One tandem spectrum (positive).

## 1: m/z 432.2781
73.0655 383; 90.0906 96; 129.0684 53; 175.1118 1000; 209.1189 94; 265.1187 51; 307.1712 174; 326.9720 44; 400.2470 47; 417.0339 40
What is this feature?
Fragment formulas: 175.1118 C12H15O+, 90.0906 C4H12NO+, 73.0655 C4H9O+. Ion formula probably C25H38NO5+. RT = 186 s

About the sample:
MS platform: 6560 Q-TOF LC/MS
Study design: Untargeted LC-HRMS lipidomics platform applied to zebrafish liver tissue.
Sample: run type: pooled QC
Project: Lipidomics of zebrafish liver tissues
Repository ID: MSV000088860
